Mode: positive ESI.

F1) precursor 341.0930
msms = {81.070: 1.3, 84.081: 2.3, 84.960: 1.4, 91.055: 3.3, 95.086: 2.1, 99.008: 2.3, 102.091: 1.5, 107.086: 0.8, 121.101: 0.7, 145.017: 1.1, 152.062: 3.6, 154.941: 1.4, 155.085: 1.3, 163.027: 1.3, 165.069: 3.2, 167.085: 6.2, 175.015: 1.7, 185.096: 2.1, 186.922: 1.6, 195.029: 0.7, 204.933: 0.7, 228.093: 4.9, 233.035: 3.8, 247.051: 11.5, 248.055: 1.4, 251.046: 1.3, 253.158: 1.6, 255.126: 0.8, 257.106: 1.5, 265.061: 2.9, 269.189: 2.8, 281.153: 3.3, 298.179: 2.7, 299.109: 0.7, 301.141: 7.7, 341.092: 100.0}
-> Low-mass fragments fit 155.085 C12H11+, 107.086 C8H11+, 102.091 C5H12NO+, 99.008 C4H3O3+, 95.086 C7H11+. Formula: undetermined. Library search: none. Retention 2119 s.

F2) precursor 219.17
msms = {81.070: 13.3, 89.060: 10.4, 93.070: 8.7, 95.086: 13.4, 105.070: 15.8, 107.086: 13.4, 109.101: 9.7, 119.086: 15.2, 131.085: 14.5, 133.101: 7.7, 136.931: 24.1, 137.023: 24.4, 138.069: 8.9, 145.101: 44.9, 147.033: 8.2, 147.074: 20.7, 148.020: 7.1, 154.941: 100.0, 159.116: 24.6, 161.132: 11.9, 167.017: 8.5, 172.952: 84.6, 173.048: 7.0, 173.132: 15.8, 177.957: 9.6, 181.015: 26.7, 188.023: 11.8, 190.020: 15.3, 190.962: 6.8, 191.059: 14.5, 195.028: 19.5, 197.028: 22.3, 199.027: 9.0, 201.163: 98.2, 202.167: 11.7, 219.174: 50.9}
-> Formula: undetermined. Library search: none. Retention 2128 s.

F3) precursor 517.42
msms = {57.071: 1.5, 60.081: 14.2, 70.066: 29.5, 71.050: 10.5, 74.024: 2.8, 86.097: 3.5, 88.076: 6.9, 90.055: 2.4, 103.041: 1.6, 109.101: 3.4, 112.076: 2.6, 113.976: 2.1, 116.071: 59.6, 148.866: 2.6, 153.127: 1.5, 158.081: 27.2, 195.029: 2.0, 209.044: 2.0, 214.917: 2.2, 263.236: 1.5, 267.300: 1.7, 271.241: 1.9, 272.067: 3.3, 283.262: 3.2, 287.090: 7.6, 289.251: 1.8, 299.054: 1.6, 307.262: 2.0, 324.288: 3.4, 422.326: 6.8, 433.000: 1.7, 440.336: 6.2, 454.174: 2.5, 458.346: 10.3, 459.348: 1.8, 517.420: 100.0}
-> Low-mass fragments fit 158.081 C7H12NO3+, 116.071 C5H10NO2+, 109.101 C8H13+, 88.076 C4H10NO+, 86.097 C5H12N+. Formula: undetermined. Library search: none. Retention 2117 s.

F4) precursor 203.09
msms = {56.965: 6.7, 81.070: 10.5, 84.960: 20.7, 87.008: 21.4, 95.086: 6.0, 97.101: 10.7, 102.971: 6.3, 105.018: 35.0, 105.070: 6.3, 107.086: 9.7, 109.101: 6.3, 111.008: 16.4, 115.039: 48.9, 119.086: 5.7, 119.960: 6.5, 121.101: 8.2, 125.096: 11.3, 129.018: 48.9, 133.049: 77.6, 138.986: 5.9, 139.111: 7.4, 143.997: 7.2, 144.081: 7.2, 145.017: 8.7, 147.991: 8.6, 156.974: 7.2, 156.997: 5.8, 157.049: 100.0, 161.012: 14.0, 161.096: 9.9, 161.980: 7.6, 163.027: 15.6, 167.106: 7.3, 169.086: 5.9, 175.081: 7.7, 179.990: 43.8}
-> Low-mass fragments fit 169.086 C9H13O3+, 157.049 C7H9O4+, 133.049 C5H9O4+, 129.018 C5H5O4+, 125.096 C8H13O+, 119.086 C9H11+, 115.039 C5H7O3+, 105.070 C8H9+, 105.018 C3H5O4+, 97.101 C7H13+, 95.086 C7H11+. Formula: undetermined. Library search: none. Retention 2123 s.

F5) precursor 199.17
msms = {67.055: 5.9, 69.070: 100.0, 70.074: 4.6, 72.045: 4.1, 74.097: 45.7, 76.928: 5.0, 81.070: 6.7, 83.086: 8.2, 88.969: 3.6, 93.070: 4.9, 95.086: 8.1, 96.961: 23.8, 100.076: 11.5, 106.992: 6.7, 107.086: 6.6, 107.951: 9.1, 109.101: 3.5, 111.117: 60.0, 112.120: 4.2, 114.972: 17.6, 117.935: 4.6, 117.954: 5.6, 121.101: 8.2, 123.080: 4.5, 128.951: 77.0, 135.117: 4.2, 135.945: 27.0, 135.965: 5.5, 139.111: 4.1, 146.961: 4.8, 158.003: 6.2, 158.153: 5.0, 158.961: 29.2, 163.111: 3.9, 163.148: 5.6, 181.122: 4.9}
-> Low-mass fragments fit 111.117 C8H15+, 95.086 C7H11+. Formula: undetermined. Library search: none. Retention 2123 s.

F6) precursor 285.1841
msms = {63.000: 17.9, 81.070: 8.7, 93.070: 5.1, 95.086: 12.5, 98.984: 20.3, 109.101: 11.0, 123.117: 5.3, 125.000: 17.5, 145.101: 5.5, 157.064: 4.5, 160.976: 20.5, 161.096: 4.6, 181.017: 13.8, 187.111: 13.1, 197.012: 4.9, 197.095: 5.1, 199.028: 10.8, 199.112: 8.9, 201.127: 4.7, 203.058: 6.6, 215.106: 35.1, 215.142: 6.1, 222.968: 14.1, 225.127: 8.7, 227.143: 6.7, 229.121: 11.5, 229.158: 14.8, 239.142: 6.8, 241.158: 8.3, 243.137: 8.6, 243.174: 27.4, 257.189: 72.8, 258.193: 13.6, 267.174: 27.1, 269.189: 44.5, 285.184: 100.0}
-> Low-mass fragments fit 145.101 C11H13+, 123.117 C9H15+, 109.101 C8H13+, 95.086 C7H11+, 93.070 C7H9+. Formula: undetermined. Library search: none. Retention 2119 s.

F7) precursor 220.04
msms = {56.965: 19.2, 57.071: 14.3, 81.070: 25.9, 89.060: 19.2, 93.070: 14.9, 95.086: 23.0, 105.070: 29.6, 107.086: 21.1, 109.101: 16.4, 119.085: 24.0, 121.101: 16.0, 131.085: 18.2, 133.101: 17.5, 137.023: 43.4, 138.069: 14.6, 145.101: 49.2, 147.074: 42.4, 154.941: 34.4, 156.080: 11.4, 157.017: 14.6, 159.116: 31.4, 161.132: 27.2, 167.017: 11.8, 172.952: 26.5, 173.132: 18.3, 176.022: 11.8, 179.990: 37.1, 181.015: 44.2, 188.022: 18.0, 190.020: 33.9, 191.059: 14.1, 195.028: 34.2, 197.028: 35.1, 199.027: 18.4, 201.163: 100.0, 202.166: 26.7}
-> Low-mass fragments fit 89.060 C4H9O2+. Formula: undetermined. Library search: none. Retention 2122 s.

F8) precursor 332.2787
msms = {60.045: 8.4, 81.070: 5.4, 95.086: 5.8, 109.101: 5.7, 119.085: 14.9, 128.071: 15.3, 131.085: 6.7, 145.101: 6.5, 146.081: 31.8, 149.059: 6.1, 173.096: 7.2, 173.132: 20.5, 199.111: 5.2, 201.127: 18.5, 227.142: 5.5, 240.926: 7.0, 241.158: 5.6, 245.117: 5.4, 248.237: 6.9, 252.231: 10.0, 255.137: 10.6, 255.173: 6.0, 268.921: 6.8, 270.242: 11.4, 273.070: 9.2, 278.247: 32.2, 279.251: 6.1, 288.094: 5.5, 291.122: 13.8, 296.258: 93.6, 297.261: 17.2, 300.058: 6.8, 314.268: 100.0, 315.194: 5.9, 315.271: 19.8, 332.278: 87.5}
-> Low-mass fragments fit 146.081 C6H12NO3+, 131.085 C10H11+, 128.071 C6H10NO2+, 119.085 C9H11+, 109.101 C8H13+, 95.086 C7H11+. Formula: undetermined. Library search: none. Retention 2120 s.

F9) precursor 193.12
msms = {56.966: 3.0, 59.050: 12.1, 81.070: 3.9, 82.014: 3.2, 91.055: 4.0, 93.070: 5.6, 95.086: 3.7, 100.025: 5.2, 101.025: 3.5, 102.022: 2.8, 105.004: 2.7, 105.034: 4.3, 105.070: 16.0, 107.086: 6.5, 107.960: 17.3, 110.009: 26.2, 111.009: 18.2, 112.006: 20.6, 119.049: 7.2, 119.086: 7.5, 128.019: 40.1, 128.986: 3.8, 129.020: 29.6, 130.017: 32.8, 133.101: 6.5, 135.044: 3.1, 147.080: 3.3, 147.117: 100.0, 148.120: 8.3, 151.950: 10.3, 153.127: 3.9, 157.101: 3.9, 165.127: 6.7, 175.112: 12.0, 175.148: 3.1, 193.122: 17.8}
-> Low-mass fragments fit 119.086 C9H11+. Formula: undetermined. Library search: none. Retention 2120 s.

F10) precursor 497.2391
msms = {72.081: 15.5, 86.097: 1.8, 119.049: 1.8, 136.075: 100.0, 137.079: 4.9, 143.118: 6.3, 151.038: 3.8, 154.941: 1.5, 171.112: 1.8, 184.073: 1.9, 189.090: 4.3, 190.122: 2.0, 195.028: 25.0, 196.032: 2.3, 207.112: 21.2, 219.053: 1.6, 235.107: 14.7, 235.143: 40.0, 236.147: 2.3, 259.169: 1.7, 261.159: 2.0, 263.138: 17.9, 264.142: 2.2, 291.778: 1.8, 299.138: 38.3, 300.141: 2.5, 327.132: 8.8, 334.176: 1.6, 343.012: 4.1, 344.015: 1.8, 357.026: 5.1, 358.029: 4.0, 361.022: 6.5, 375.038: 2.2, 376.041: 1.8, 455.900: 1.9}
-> Low-mass fragments fit 143.118 C7H15N2O+, 136.075 C8H10NO+. Formula: undetermined. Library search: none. Retention 2125 s.

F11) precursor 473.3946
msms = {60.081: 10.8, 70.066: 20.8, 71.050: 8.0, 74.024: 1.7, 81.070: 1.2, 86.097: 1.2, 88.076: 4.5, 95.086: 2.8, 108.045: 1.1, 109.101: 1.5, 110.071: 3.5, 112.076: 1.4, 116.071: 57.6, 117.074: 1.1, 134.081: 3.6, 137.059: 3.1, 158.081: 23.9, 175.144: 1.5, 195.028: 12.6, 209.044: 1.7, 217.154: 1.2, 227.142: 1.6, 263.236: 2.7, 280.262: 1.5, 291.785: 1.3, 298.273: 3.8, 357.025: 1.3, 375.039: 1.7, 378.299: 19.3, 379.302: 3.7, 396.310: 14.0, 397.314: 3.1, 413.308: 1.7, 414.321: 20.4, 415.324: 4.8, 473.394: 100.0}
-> Low-mass fragments fit 158.081 C7H12NO3+, 134.081 C5H12NO3+, 116.071 C5H10NO2+, 110.071 C5H8N3+, 88.076 C4H10NO+. Formula: undetermined. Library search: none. Retention 2122 s.

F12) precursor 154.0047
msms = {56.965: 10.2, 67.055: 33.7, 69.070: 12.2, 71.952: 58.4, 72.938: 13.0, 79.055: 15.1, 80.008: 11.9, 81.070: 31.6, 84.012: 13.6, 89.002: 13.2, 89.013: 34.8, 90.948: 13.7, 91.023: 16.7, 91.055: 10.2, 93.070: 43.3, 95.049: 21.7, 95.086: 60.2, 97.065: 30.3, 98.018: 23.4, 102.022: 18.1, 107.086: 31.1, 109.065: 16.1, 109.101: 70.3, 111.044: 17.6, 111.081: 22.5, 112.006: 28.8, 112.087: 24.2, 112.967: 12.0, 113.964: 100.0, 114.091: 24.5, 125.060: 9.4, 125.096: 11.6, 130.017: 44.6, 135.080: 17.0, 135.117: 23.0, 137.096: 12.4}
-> Formula: undetermined. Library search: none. Retention 2121 s.

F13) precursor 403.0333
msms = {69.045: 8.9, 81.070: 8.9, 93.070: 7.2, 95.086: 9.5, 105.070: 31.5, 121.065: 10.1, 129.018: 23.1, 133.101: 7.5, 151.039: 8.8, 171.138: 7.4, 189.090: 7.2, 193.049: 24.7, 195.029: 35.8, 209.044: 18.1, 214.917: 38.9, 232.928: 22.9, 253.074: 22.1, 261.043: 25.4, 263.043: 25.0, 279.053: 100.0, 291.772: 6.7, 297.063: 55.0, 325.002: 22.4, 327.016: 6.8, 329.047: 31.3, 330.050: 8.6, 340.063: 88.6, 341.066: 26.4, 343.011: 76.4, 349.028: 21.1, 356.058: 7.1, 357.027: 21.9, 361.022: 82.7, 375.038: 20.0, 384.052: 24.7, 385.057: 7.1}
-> Low-mass fragments fit 171.138 C10H19O2+, 133.101 C10H13+, 129.018 C5H5O4+, 121.065 C8H9O+, 105.070 C8H9+, 95.086 C7H11+, 93.070 C7H9+. Formula: undetermined. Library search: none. Retention 2124 s.

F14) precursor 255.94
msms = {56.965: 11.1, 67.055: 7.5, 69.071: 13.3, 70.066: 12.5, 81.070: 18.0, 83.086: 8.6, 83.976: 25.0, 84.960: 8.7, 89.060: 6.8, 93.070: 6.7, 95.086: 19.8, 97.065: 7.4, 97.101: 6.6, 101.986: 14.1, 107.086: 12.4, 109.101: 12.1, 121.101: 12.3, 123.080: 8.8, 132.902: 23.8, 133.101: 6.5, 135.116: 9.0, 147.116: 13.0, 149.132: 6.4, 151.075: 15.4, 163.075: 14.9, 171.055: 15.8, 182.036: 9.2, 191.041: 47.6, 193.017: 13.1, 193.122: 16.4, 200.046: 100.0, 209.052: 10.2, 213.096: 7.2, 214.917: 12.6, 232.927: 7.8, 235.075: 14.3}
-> Formula: undetermined. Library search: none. Retention 2126 s.

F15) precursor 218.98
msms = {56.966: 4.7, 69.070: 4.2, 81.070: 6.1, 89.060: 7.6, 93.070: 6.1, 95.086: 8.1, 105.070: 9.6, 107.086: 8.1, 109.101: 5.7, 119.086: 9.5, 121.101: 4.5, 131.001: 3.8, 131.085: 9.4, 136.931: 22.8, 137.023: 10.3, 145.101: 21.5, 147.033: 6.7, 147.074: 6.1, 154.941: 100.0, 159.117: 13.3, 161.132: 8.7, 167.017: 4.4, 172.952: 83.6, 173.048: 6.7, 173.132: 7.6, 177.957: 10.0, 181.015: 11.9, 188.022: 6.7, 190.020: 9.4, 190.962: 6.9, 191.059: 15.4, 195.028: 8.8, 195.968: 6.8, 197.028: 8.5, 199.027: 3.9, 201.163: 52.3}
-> Formula: undetermined. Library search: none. Retention 2121 s.

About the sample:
Source: Aspergillus wentii
Instrument: Q Exactive
Data set: FAC-MS A terreus
Keywords: FAC-MS
